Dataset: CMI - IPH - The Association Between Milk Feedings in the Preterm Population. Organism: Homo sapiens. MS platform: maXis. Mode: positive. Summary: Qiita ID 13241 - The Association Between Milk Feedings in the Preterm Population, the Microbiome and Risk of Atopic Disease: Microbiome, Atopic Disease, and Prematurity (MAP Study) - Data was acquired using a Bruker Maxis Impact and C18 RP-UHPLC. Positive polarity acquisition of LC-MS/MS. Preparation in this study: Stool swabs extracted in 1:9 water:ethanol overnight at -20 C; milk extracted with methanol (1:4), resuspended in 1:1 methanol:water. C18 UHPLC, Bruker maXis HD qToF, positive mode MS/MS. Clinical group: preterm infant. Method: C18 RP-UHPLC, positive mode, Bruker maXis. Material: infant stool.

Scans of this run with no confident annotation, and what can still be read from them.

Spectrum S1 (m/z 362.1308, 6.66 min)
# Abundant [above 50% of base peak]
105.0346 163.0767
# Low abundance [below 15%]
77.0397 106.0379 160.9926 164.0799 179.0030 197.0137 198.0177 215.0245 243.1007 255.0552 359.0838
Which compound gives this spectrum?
No confident formula. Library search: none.

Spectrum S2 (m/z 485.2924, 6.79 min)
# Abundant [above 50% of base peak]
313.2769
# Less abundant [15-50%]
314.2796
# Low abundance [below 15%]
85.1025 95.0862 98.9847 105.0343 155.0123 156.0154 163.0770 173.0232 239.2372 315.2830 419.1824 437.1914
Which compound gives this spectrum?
A weak lead: LPG 16:0, C22H45O9P, [M+H]+.
Peak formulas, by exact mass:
  m/z 98.9847 H4O4P+
  m/z 105.0343 C7H5O+
  m/z 163.0770 C10H11O2+
  m/z 313.2769 C19H37O3+

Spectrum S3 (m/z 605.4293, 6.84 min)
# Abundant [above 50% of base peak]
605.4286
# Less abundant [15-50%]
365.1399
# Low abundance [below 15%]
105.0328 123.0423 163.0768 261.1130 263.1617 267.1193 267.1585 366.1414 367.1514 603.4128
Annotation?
Formula candidates: C30H62NaO10+, score 0.12. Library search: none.

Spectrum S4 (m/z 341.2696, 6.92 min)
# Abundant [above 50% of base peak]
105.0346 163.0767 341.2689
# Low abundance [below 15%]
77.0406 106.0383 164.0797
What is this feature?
Formula candidates: C20H37O4+, score 0.69. Top candidate: [M+H]+ of C20H36O4. Under C20H37O4+: assigned ions: 163.0767 C10H11O2+, 105.0346 C7H5O+. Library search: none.

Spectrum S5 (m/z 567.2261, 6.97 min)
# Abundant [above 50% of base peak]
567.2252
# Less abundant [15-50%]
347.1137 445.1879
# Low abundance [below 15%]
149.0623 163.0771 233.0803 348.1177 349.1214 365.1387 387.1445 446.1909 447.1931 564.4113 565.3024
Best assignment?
Best ion formula, uncertain: C29H36NaO10+. This scan alone may not settle the call.

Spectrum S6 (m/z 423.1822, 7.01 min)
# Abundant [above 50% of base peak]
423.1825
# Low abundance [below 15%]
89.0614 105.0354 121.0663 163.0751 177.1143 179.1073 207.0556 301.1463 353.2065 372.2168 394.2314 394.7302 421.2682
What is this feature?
Best ion formula, uncertain: C23H28NaO6+. This scan alone may not settle the call.
Peak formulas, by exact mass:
  m/z 105.0354 C7H5O+
  m/z 121.0663 C8H9O+
  m/z 179.1073 C11H15O2+
  m/z 301.1463 C18H21O4+
  m/z 423.1825 C23H28NaO6+ (precursor)

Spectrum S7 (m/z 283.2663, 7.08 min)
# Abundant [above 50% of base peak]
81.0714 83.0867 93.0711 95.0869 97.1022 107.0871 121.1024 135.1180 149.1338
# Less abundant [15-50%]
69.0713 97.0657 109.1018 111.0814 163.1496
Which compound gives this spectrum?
Likely formula C18H34O2 ([M+H]+, ion C18H35O2+). Class: Fatty Acyls.
Peak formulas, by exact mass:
  m/z 69.0713 C5H9+
  m/z 81.0714 C6H9+
  m/z 83.0867 C6H11+
  m/z 93.0711 C7H9+
  m/z 95.0869 C7H11+
  m/z 97.0657 C6H9O+
  m/z 97.1022 C7H13+
  m/z 107.0871 C8H11+
  m/z 109.1018 C8H13+
  m/z 111.0814 C7H11O+
  m/z 121.1024 C9H13+
  m/z 135.1180 C10H15+
  m/z 149.1338 C11H17+

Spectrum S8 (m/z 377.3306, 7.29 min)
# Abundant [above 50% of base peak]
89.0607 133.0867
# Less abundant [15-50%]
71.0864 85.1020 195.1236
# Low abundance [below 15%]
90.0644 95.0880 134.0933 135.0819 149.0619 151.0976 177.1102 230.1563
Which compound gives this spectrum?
Likely formula C21H44O5 ([M+H]+, ion C21H45O5+).
Candidates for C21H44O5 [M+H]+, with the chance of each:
  2-[2-[2-(2-tridecoxyethoxy)ethoxy]ethoxy]ethanol, CCCCCCCCCCCCCOCCOCCOCCOCCO 0.44
  other 0.56
Peak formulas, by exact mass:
  m/z 71.0864 C5H11+
  m/z 85.1020 C6H13+
  m/z 135.0819 C9H11O+
  m/z 151.0976 C6H15O4+
  m/z 195.1236 C8H19O5+

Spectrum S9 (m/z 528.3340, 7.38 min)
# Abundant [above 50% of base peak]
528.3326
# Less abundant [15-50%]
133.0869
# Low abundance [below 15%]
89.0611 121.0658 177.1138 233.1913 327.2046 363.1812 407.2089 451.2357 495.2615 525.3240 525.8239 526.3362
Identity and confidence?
Fragments with one fitting formula: 89.0611 C4H9O2+. No confident formula. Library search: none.

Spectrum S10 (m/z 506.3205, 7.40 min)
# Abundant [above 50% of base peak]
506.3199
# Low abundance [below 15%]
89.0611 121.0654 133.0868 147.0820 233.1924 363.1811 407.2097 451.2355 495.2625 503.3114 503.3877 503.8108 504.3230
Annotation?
Fragments with one fitting formula: 89.0611 C4H9O2+. No confident formula. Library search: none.

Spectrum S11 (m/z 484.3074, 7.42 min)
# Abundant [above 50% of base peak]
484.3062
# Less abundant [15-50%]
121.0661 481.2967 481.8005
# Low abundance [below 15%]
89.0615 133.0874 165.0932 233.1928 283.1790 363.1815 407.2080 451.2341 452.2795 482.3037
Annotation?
Neutral losses: CH4O to 452.2795. Fragments with one fitting formula: 89.0615 C4H9O2+. No confident formula. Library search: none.

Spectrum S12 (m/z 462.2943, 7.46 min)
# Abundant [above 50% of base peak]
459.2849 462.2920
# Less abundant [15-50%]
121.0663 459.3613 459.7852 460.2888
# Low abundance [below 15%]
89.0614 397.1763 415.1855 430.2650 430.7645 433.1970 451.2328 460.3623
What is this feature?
Neutral losses: CH4O to 430.2650. Fragments with one fitting formula: 89.0614 C4H9O2+. No confident formula. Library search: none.

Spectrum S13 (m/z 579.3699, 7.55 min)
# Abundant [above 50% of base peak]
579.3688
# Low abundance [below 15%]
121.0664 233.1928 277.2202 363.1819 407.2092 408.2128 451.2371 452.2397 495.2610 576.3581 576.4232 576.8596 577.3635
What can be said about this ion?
No confident formula. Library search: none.

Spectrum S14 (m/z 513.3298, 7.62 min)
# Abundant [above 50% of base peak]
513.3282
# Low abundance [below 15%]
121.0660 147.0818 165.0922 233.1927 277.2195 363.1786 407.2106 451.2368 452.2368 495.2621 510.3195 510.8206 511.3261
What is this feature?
No confident formula. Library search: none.

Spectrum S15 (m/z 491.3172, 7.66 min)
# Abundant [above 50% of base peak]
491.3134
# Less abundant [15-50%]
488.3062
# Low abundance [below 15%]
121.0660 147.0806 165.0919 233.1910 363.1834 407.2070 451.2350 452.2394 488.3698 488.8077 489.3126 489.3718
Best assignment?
No confident formula. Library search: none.

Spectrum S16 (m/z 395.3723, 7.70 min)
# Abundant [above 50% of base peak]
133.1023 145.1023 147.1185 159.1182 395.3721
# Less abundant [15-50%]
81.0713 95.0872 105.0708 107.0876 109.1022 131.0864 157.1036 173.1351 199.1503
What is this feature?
Likely formula C29H50O2 ([M+H-2H2O]+, ion C29H47+). Class: Steroids and steroid derivatives.
Peak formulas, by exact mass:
  m/z 81.0713 C6H9+
  m/z 95.0872 C7H11+
  m/z 105.0708 C8H9+
  m/z 107.0876 C8H11+
  m/z 109.1022 C8H13+
  m/z 131.0864 C10H11+
  m/z 133.1023 C10H13+
  m/z 145.1023 C11H13+
  m/z 147.1185 C11H15+
  m/z 159.1182 C12H15+
  m/z 199.1503 C15H19+
  m/z 395.3721 C29H47+ (precursor)

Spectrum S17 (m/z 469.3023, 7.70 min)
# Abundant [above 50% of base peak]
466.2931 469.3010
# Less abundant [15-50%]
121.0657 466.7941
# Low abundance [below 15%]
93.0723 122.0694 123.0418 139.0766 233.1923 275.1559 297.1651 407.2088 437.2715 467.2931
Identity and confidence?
Neutral losses: CH4O to 437.2715. No confident formula. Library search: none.

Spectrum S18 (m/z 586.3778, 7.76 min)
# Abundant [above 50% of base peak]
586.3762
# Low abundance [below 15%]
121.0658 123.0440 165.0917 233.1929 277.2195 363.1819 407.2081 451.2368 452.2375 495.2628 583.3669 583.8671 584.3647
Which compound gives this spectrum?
No confident formula. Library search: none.

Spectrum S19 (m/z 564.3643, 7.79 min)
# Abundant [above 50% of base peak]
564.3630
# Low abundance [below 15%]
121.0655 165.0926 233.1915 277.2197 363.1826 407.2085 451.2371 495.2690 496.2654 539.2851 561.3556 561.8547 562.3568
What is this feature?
No confident formula. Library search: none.

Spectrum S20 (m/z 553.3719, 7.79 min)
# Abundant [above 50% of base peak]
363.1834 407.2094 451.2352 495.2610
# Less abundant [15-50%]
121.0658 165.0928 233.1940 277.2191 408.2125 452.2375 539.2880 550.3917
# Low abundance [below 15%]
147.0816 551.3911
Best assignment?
No confident formula. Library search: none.

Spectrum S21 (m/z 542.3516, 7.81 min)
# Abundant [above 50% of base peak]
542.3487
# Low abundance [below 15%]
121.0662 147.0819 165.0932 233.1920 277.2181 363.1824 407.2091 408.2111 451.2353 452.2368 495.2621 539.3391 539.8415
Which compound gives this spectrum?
No confident formula. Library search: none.

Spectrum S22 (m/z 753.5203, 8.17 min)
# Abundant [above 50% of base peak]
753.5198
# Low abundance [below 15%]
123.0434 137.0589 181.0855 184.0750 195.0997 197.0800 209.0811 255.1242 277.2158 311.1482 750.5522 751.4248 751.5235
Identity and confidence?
Formula candidates: C42H73O11+, score 0.18. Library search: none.

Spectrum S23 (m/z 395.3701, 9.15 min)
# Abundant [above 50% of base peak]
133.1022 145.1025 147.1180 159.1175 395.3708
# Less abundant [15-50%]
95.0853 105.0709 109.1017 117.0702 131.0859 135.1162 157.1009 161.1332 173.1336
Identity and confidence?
Best ion formula, uncertain: C29H47+. Class: Steroids and steroid derivatives.
Candidates, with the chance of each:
  Ikshusterol, CCC(CCC(C)C1CCC2C3C(O)C=C4CC(O)CCC4(C)C3CCC12C)C(C)C as [M+H-2H2O]+ 0.19
  Stigmast-4-ene-3,6-diol, CCC(CCC(C)C1CCC2C3CC(O)C4=CC(O)CCC4(C)C3CCC12C)C(C)C as [M+H-2H2O]+ 0.04
  CCC(CCC(C)C1CCC2C3C=CC4=CC=CCC4(C)C3CCC12C)C(C)C as [M+H]+ 0.04
  other 0.73
Peak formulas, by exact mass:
  m/z 95.0853 C7H11+
  m/z 105.0709 C8H9+
  m/z 109.1017 C8H13+
  m/z 117.0702 C9H9+
  m/z 131.0859 C10H11+
  m/z 133.1022 C10H13+
  m/z 135.1162 C10H15+
  m/z 145.1025 C11H13+
  m/z 147.1180 C11H15+
  m/z 157.1009 C12H13+
  m/z 159.1175 C12H15+
  m/z 161.1332 C12H17+
  m/z 173.1336 C13H17+
  m/z 395.3708 C29H47+ (precursor)

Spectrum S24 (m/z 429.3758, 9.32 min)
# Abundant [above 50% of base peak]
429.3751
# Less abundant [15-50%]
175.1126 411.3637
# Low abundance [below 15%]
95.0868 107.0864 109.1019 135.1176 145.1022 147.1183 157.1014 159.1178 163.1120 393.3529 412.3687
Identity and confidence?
[M+H]+ of C29H48O2; a weak lead is CCC(CCC(C)C1CCC2C3C(=O)C=C4CC(O)CCC4(C)C3CCC12C)C(C)C or something close to it. Class: Steroids and steroid derivatives.
Candidates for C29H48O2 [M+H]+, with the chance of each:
  CCC(CCC(C)C1CCC2C3C(=O)C=C4CC(O)CCC4(C)C3CCC12C)C(C)C 0.35
  CCC(CCC(C)C1CCC2C3C(C=O)=C4CC(O)CCC4(C)C3CCC12C)C(C)C 0.07
  Stigmastane-3,6-dione, CCC(CCC(C)C1CCC2C3CC(=O)C4CC(=O)CCC4(C)C3CCC12C)C(C)C 0.05
  other 0.53
Peak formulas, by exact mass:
  m/z 95.0868 C7H11+
  m/z 107.0864 C8H11+
  m/z 109.1019 C8H13+
  m/z 135.1176 C10H15+
  m/z 145.1022 C11H13+
  m/z 147.1183 C11H15+
  m/z 157.1014 C12H13+
  m/z 159.1178 C12H15+
  m/z 163.1120 C11H15O+
  m/z 175.1126 C12H15O+
  m/z 393.3529 C29H45+ (loss of 2 H2O)
  m/z 411.3637 C29H47O+ (loss of H2O)
  m/z 429.3751 C29H49O2+ (precursor)

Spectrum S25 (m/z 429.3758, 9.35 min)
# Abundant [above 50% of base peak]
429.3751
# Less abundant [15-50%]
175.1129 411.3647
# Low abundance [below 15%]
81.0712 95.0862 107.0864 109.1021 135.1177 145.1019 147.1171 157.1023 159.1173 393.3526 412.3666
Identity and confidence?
[M+H]+ of C29H48O2; a weak lead is CCC(CCC(C)C1CCC2C3C(=O)C=C4CC(O)CCC4(C)C3CCC12C)C(C)C or something close to it.
Candidates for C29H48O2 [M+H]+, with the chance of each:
  CCC(CCC(C)C1CCC2C3C(=O)C=C4CC(O)CCC4(C)C3CCC12C)C(C)C 0.24
  6alpha-hydroxystigmast-4-en-3-one, CCC(CCC(C)C1CCC2C3CC(O)C4=CC(=O)CCC4(C)C3CCC12C)C(C)C 0.10
  CCC(CCC(C)C1CCC2C3C(C=O)=C4CC(O)CCC4(C)C3CCC12C)C(C)C 0.05
  other 0.61
Peak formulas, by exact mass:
  m/z 81.0712 C6H9+
  m/z 95.0862 C7H11+
  m/z 107.0864 C8H11+
  m/z 109.1021 C8H13+
  m/z 135.1177 C10H15+
  m/z 145.1019 C11H13+
  m/z 147.1171 C11H15+
  m/z 157.1023 C12H13+
  m/z 159.1173 C12H15+
  m/z 175.1129 C12H15O+
  m/z 393.3526 C29H45+ (loss of 2 H2O)
  m/z 411.3647 C29H47O+ (loss of H2O)
  m/z 429.3751 C29H49O2+ (precursor)

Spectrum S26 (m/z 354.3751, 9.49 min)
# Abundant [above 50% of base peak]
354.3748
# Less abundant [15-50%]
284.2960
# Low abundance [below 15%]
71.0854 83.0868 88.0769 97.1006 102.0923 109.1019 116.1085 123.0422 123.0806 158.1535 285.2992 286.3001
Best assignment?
Likely formula C23H47NO ([M+H]+, ion C23H48NO+).
Candidates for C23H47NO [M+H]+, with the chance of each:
  amylamine-C18:0, CCCCCCCCCCCCCCCCCC(=O)NCCCCC 0.30
  N-(3-methylbutyl)octadecanamide, CCCCCCCCCCCCCCCCCC(=O)NCCC(C)C 0.14
  CCCCCNC(=O)CCCCCCCCCCCCCCC(C)C (in silico) 0.05
  CCCCCCCCCCCCCCCCCC(=O)NCC(C)CC (in silico) 0.04
  other 0.47
Peak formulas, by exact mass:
  m/z 88.0769 C4H10NO+
  m/z 102.0923 C5H12NO+
  m/z 284.2960 C18H38NO+ (loss of C5H10)
  m/z 354.3748 C23H48NO+ (precursor)

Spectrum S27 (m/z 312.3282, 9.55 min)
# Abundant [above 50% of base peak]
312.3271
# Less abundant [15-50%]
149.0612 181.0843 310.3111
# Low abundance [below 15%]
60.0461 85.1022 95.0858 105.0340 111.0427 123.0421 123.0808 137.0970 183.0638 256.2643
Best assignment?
Best ion formula, uncertain: C20H42NO+.

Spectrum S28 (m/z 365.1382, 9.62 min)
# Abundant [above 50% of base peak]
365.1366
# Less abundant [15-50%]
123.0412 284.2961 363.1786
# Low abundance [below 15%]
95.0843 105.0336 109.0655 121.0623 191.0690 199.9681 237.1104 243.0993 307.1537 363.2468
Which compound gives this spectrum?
No confident formula. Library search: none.

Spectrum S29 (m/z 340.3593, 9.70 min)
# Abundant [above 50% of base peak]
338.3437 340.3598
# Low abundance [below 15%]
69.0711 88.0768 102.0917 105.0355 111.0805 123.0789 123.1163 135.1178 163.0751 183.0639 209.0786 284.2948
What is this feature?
The ion is C22H46NO+. This scan alone may not settle the call.
